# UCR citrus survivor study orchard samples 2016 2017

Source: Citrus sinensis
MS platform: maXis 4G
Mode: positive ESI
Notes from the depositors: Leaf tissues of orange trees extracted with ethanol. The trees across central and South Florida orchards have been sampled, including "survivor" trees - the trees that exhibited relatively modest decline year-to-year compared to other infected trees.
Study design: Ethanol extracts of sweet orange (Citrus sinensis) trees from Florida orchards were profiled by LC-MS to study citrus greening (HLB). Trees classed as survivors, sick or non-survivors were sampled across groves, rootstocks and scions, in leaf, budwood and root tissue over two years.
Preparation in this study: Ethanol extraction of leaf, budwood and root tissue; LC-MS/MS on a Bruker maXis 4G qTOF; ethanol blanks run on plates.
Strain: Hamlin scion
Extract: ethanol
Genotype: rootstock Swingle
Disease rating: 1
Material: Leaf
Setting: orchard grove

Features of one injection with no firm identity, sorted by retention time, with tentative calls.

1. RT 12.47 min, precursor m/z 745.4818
83.0871 (47) / 91.0398 (43) = C3H7O3+ / 119.0885 (43) / 148.9993 (133) / 262.2569 (37) / 284.8313 (36) / 286.7803 (36) / 315.0793 (40) / 338.2804 (54) / 485.2732 (59) / 508.8994 (46) / 520.9827 (43) / 532.5139 (44) / 543.6779 (36) / 563.7914 (37) / 573.4745 (37) / 574.4981 (102) / 580.8562 (37) / 597.4881 (84) / 598.4926 (73) / 599.5035 (86) / 619.4707 (203) / 621.4672 (54) / 622.4926 (56) / 675.4419 (62) = C39H64O7P+ / 704.8115 (43) / 742.5370 (37) / 745.4792 (1000) = C41H71NaO8P+ precursor
-> C41H71NaO8P+; most likely C41H71O8P as [M+Na]+. No structure assigned. Another ion of the same compound would help confirm this.

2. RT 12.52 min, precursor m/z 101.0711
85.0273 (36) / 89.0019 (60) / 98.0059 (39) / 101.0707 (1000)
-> Tentative composition C4H9N2O+. A better scan would help confirm this.

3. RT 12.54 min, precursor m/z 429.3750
109.1020 (25) = C8H13+ / 119.0872 (30) / 144.0643 (22) / 149.0959 (26) = C10H13O+ / 159.1165 (27) = C12H15+ / 163.1128 (92) = C11H15O+ / 165.0909 (501) = C10H13O2+ / 166.0852 (29) / 175.1185 (24) / 177.0901 (66) = C11H13O2+ / 177.1300 (25) / 179.1057 (29) = C11H15O2+ / 187.1093 (45) / 191.1074 (60) = C12H15O2+ / 200.1124 (23) / 205.1357 (29) / 219.1401 (59) / 233.1570 (66) / 247.1678 (32) = C16H23O2+ / 275.2008 (23) = C18H27O2+ / 289.2196 (27) / 317.2505 (26) / 331.2617 (26) = C22H35O2+ / 411.3571 (27) / 429.3730 (1000) = C29H49O2+ precursor
-> Composition C29H49O2+; not identified further. Likely class: Prenol lipids. A better scan would help confirm this.
Candidates for C29H48O2 [M+H]+, with the chance of each: Cc1c(C)c2c(c(C)c1O)C=CC(C)(CCCC(C)CCCC(C)CCCC(C)C)O2: 0.24; C=C(C)C(CCC(C)CCCC(C)C)CCC1(C)CCc2c(C)c(O)c(C)c(C)c2O1: 0.04; none of these: 0.72

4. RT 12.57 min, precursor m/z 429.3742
115.0544 (23) = C9H7+ / 121.1066 (31) / 122.0715 (24) / 130.9989 (21) / 135.0749 (29) / 137.0985 (38) / 149.0811 (29) / 149.0990 (41) / 151.0757 (42) = C9H11O2+ / 155.0146 (29) / 161.0986 (26) / 163.1120 (81) = C11H15O+ / 165.0913 (385) = C10H13O2+ / 187.1088 (28) / 190.9069 (21) / 191.1326 (29) / 203.1503 (45) / 205.1236 (103) = C13H17O2+ / 206.1288 (43) / 219.1411 (43) / 247.1675 (28) = C16H23O2+ / 275.2157 (21) / 303.2423 (21) / 375.8130 (21) / 383.3910 (35) / 412.3669 (24) / 420.2700 (25) / 429.3741 (1000) = C29H49O2+ precursor
-> Tentative composition C29H49O2+.

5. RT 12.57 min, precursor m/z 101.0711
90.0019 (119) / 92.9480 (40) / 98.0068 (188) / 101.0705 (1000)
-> C4H9N2O+; most likely C4H8N2O as [M+H]+. No structure assigned.

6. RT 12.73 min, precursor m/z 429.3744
83.0849 (27) = C6H11+ / 85.1020 (26) = C6H13+ / 111.1137 (20) / 121.0968 (20) / 149.0988 (47) / 163.1142 (78) / 165.0917 (434) = C10H13O2+ / 166.0522 (21) / 166.0946 (46) / 172.0914 (23) / 177.0920 (117) = C11H13O2+ / 191.1089 (30) / 203.1109 (39) / 205.1209 (57) = C13H17O2+ / 206.1225 (18) / 219.1330 (42) / 220.1421 (23) / 221.1591 (18) / 233.1602 (30) / 275.1882 (34) / 276.2003 (22) / 303.2363 (27) / 411.3631 (21) = C29H47O+ / 427.3017 (23) / 429.3748 (1000) = C29H49O2+ precursor
-> Composition C29H49O2+; not identified further. A better scan would help confirm this.

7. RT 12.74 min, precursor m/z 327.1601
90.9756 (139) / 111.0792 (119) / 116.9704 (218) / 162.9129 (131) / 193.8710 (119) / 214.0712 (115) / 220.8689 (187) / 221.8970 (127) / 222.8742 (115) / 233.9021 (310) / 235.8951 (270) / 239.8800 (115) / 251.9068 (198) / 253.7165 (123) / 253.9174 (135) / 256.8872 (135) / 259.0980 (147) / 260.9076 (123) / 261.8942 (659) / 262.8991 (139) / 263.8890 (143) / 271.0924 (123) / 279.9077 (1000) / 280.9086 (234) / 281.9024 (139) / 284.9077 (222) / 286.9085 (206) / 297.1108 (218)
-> Tentative composition C20H23O4+. A better scan would help confirm this. Much of the strong signal is not assigned to this ion.

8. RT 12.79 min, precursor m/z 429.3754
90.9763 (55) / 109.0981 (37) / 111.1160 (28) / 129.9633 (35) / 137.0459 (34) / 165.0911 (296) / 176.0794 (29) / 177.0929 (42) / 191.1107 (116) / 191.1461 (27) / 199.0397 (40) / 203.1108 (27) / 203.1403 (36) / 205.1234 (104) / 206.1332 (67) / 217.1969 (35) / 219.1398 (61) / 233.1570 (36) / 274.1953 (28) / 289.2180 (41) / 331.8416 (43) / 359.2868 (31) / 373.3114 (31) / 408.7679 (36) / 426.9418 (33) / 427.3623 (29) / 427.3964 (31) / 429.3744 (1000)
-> Composition C29H49O2+; not identified further. A better scan would help confirm this.

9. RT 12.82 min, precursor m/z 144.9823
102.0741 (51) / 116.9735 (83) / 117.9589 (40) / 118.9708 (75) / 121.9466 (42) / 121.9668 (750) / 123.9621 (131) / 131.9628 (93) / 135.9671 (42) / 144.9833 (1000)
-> Reads as inorganic or metal-containing ion.

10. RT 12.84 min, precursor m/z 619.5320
81.0695 (63) = C6H9+ / 85.1022 (53) = C6H13+ / 95.0835 (86) / 105.0715 (60) / 109.1021 (73) = C8H13+ / 121.1004 (114) = C9H13+ / 123.1164 (63) = C9H15+ / 135.1163 (134) = C10H15+ / 136.1201 (57) / 145.1027 (52) / 173.1133 (63) / 208.9178 (65) / 243.2095 (55) = C18H27+ / 261.2220 (640) = C18H29O+ / 262.2244 (70) / 267.2689 (123) = C18H35O+ / 317.2419 (55) / 335.2587 (812) = C21H35O3+ / 335.3201 (57) / 336.2620 (269) / 341.2512 (64) / 341.3083 (1000) / 342.3062 (119) / 601.5174 (315) = C39H69O4+ / 602.5339 (114) / 616.5789 (116) / 617.4930 (66) / 619.5336 (689) = C39H71O5+ precursor
-> Composition C39H71O5+; not identified further. Likely class: Glycerolipids.

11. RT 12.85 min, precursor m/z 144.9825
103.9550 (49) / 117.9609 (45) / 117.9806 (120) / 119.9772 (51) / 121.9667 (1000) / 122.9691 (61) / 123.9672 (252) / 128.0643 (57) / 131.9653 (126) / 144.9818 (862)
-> Reads as inorganic or metal-containing ion.

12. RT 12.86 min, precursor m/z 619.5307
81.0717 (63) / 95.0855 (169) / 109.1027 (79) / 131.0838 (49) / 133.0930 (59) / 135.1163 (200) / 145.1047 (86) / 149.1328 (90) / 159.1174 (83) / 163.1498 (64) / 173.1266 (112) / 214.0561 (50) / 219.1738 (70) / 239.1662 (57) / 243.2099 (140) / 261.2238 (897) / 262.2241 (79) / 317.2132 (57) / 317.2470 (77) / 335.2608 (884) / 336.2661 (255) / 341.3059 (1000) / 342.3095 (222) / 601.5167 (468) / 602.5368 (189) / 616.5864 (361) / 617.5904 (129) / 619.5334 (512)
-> C39H71O5+; most likely C39H70O5 as [M+H]+. No structure assigned.

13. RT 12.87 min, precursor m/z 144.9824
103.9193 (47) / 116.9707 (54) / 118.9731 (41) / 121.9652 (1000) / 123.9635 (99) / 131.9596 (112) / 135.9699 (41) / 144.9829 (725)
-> Reads as inorganic or metal-containing ion.

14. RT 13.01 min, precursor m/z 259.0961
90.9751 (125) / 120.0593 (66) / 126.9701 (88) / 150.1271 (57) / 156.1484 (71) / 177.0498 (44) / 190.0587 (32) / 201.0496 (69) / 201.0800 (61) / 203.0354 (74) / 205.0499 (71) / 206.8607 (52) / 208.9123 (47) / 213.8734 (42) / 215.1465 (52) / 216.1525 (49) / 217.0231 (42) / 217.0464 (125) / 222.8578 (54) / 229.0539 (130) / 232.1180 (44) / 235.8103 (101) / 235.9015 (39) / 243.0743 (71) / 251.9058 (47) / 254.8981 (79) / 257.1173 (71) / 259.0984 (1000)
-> Composition C15H15O4+; not identified further. A better scan would help confirm this.

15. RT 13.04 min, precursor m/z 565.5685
281.2959 (106) = C18H37N2+ / 282.2796 (899) = C18H36NO+ / 283.2804 (129) / 299.3074 (220) = C18H39N2O+ / 309.3279 (90) = C20H41N2+ / 310.3125 (1000) = C20H40NO+ / 311.3150 (158) / 327.3386 (212) = C20H43N2O+ / 328.3427 (76) / 565.5689 (785) = C36H73N2O2+ precursor
-> Likely N-[2-(hexadecanoylamino)ethyl]octadecanamide, CCCCCCCCCCCCCCCCCC(=O)NCCNC(=O)CCCCCCCCCCCCCCC or a close isomer (C36H72N2O2, [M+H]+). Likely class: Fatty Acyls.
Candidates for C36H72N2O2 [M+H]+, with the chance of each: N-[2-(hexadecanoylamino)ethyl]octadecanamide, CCCCCCCCCCCCCCCCCC(=O)NCCNC(=O)CCCCCCCCCCCCCCC: 0.72; none of these: 0.28

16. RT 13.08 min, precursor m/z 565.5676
281.2960 (108) = C18H37N2+ / 282.2803 (468) = C18H36NO+ / 283.2816 (103) / 299.3063 (112) = C18H39N2O+ / 300.3101 (34) / 309.3255 (50) = C20H41N2+ / 310.3124 (460) = C20H40NO+ / 311.3128 (103) / 327.3360 (116) = C20H43N2O+ / 328.3374 (35) / 565.5679 (1000) = C36H73N2O2+ precursor
-> Likely N-[2-(hexadecanoylamino)ethyl]octadecanamide, CCCCCCCCCCCCCCCCCC(=O)NCCNC(=O)CCCCCCCCCCCCCCC or a close isomer (C36H72N2O2, [M+H]+). Likely class: Fatty Acyls.
Candidates for C36H72N2O2 [M+H]+, with the chance of each: N-[2-(hexadecanoylamino)ethyl]octadecanamide, CCCCCCCCCCCCCCCCCC(=O)NCCNC(=O)CCCCCCCCCCCCCCC: 0.73; none of these: 0.27

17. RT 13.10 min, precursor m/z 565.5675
281.2967 (117) = C18H37N2+ / 282.2803 (496) = C18H36NO+ / 283.2867 (79) / 299.3064 (139) = C18H39N2O+ / 300.3114 (24) / 309.3283 (86) = C20H41N2+ / 310.3116 (416) = C20H40NO+ / 311.3154 (125) / 312.3162 (24) / 327.3343 (92) = C20H43N2O+ / 328.3423 (21) / 565.5666 (1000) = C36H73N2O2+ precursor
-> Likely N-[2-(hexadecanoylamino)ethyl]octadecanamide, CCCCCCCCCCCCCCCCCC(=O)NCCNC(=O)CCCCCCCCCCCCCCC or a close isomer (C36H72N2O2, [M+H]+). Likely class: Fatty Acyls.
Candidates for C36H72N2O2 [M+H]+, with the chance of each: N-[2-(hexadecanoylamino)ethyl]octadecanamide, CCCCCCCCCCCCCCCCCC(=O)NCCNC(=O)CCCCCCCCCCCCCCC: 0.73; none of these: 0.27

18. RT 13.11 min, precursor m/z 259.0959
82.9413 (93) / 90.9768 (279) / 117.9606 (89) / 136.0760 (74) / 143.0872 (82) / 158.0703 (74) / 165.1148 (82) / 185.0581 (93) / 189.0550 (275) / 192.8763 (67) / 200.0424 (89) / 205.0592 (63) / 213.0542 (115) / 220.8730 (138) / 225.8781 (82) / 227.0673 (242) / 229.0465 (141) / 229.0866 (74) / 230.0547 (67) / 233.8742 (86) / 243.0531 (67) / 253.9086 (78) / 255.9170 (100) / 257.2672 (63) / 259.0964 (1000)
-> Composition C15H15O4+; not identified further. A better scan would help confirm this.

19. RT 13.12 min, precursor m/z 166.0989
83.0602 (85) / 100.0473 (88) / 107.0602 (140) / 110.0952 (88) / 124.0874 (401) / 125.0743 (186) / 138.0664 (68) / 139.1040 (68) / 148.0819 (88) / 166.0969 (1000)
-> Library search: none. No confident formula. Precursor loses C2H4 to 138.0664, C2H2O to 124.0874. Low-mass fragments fit 83.0602 C4H7N2+.
